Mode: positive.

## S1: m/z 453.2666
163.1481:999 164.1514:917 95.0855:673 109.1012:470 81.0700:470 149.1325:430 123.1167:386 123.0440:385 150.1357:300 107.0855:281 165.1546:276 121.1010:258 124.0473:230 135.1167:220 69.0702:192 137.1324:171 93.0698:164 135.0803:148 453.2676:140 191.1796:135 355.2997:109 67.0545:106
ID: Low-mass fragments fit 163.1481 C12H19+, 149.1325 C11H17+, 109.1012 C8H13+, 95.0855 C7H11+, 81.0700 C6H9+. No confident formula. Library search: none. Eluted at 382 s.

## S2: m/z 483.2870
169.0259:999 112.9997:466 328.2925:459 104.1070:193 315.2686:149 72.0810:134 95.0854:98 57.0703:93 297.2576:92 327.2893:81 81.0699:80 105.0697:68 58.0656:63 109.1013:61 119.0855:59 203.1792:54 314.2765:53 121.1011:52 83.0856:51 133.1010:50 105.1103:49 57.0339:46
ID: Low-mass fragments fit 104.1070 C5H14NO+, 95.0854 C7H11+, 81.0699 C6H9+, 72.0810 C4H10N+, 57.0703 C4H9+. Possible markers: 104.1070 (choline). No confident formula. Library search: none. Eluted at 383 s.

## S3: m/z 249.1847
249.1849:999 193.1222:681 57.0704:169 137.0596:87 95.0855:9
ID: Losses from the precursor: C4H8 to 193.1222. Fragments: 193.1222 C12H17O2+, 137.0596 C8H9O2+, 57.0704 C4H9+. [M+H]+ of C16H24O2, probably 3',5'-Bis(tert-butyl)-4'-hydroxyacetophenone, CC(=O)c1cc(C(C)(C)C)c(O)c(C(C)(C)C)c1. Estimated probability 0.76. Eluted at 383 s.
Ranked candidates for C16H24O2 [M+H]+: 76% 3',5'-Bis(tert-butyl)-4'-hydroxyacetophenone, CC(=O)c1cc(C(C)(C)C)c(O)c(C(C)(C)C)c1 | 3% 1-(3,5-ditert-butyl-2-hydroxyphenyl)ethanone, CC(=O)c1cc(C(C)(C)C)cc(C(C)(C)C)c1O | 3% 7-tert-butyl-2,2,8-trimethyl-3,4-dihydrochromen-6-ol, Cc1c2c(cc(O)c1C(C)(C)C)CCC(C)(C)O2 | 18% other

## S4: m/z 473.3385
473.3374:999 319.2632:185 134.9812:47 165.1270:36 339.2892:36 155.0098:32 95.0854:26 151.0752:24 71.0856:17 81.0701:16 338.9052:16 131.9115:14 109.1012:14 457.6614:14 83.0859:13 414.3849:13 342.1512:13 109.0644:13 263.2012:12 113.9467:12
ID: Tentative composition C31H46NaO2+. Likely class: Prenol lipids. Another ion of the same compound would help confirm this. Estimated probability 0.84. Eluted at 384 s.

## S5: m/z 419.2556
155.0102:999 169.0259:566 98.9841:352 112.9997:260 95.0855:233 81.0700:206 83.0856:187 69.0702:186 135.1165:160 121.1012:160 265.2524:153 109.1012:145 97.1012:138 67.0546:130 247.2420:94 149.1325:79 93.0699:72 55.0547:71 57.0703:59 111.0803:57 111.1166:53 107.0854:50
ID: Fragments: 169.0259 C4H10O5P+, 155.0102 C3H8O5P+, 112.9997 CH6O4P+, 98.9841 H4O4P+. The ion is C21H40O6P+. Likely class: Glycerophospholipids. Estimated probability 0.95. Eluted at 386 s.

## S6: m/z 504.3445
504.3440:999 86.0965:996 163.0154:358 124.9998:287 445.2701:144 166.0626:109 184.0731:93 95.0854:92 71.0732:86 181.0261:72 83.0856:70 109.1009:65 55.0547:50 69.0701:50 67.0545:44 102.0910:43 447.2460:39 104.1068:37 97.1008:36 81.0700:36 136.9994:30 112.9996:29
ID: Losses from the precursor: C3H9N to 445.2701. A weak lead: LPC O-16:0, C24H52NO6P, [M+Na]+. Another ion of the same compound would help confirm this. Estimated probability 0.55. Eluted at 388 s.

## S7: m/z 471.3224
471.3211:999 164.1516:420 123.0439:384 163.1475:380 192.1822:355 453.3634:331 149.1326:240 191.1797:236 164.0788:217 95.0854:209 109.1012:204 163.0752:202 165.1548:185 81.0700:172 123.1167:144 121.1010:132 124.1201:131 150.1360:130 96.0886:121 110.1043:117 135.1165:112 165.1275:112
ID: Tentative composition C31H44NaO2+. Another ion of the same compound would help confirm this. Estimated probability 0.69. Eluted at 390 s.

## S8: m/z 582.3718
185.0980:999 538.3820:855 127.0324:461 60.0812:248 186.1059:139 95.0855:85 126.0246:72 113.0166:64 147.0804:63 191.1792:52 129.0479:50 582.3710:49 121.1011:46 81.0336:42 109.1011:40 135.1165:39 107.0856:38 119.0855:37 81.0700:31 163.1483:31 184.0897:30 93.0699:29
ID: Losses from the precursor: CO2 to 538.3820. Low-mass fragments fit 95.0855 C7H11+, 60.0812 C3H10N+. No confident formula. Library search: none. Eluted at 390 s.

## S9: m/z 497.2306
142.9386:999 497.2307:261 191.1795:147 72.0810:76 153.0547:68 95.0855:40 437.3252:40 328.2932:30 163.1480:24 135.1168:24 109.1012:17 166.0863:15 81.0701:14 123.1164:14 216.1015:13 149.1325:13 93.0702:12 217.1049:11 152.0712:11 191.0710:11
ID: Low-mass fragments fit 153.0547 C8H9O3+, 72.0810 C4H10N+. No confident formula. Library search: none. Eluted at 393 s.

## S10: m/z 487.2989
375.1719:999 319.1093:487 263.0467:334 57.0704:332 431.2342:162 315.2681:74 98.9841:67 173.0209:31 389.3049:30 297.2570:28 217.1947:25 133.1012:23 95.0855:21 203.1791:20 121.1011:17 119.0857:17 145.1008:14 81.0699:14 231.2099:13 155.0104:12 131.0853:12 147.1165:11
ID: Main product ions: 375.1719 C21H28O4P+, 319.1093 C17H20O4P+, 263.0467 C13H12O4P+. Tentatively CC(C)(C)c1cc2c(c(C(C)(C)C)c1)OP(=O)(O)Oc1c(cc(C(C)(C)C)cc1C(C)(C)C)C2 (C29H43O4P, [M+H]+). Likely class: Organic phosphoric acids and derivatives. Estimated probability 0.52. Eluted at 394 s.
Ranked candidates for C29H43O4P [M+H]+: 52% CC(C)(C)c1cc2c(c(C(C)(C)C)c1)OP(=O)(O)Oc1c(cc(C(C)(C)C)cc1C(C)(C)C)C2 | 4% CC(C)(C)c1ccc2c(C(C)(C)C)c1Cc1c(C(C)(C)C)ccc(c1C(C)(C)C)OP(=O)(O)O2 | 4% COP1(=O)Oc2c(cc(C(C)(C)C)cc2C(C)(C)C)-c2cc(C(C)(C)C)cc(C(C)(C)C)c2O1 | 4% CC(C)(C)c1cc2c(c(C(C)(C)C)c1)Cc1c(cc(C(C)(C)C)cc1C(C)(C)C)OP(=O)(O)O2 | 36% other

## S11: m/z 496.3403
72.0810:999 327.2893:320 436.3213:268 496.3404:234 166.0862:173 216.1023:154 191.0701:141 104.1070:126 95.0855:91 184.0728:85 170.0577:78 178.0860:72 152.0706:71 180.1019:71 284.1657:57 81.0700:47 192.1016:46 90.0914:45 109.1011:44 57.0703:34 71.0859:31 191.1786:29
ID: The ion is C31H46NO4+. A better scan would help confirm this. Estimated probability 0.95. Eluted at 395 s.

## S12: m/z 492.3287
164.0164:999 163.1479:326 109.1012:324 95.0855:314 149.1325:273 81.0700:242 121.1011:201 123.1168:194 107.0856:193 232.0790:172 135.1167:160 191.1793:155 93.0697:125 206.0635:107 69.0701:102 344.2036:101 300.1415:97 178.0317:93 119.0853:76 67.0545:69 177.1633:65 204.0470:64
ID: Low-mass fragments fit 163.1479 C12H19+, 149.1325 C11H17+, 109.1012 C8H13+, 95.0855 C7H11+, 81.0700 C6H9+. Formula candidates: C26H47NNaO6+ 0.09. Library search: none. Eluted at 397 s.

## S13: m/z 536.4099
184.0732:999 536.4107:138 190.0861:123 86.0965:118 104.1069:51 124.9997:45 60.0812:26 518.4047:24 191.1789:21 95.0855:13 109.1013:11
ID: Fragments: 190.0861 C11H12NO2+, 184.0732 C5H15NO4P+, 124.9997 C2H6O4P+, 104.1069 C5H14NO+, 86.0965 C5H12N+. A weak lead: LPC O-20:1, C28H58NO6P, [M+H]+. Estimated probability 0.53. Eluted at 397 s.

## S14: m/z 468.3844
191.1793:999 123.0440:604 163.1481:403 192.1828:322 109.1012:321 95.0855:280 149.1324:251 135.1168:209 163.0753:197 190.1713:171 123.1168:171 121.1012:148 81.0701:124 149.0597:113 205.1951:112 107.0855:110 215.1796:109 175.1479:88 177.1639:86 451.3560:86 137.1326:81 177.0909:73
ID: Formula candidates: C31H50NO2+ 0.84. If C31H50NO2+: peaks explained: 191.1793 C14H23+, 123.0440 C7H7O2+. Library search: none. Eluted at 399 s.

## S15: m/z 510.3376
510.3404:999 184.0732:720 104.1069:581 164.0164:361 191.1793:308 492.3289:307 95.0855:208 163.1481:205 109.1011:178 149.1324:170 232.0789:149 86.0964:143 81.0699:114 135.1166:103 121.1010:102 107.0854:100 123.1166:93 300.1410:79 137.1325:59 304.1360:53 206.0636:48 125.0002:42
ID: Low-mass fragments fit 163.1481 C12H19+, 149.1324 C11H17+, 109.1011 C8H13+, 104.1069 C5H14NO+, 95.0855 C7H11+. Possible markers: 104.1069 (choline). Formula candidates: C26H49NNaO7+ 0.28. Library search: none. Eluted at 399 s.

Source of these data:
Source given for the study: environmental samples
Instrument: Q Exactive
Preparation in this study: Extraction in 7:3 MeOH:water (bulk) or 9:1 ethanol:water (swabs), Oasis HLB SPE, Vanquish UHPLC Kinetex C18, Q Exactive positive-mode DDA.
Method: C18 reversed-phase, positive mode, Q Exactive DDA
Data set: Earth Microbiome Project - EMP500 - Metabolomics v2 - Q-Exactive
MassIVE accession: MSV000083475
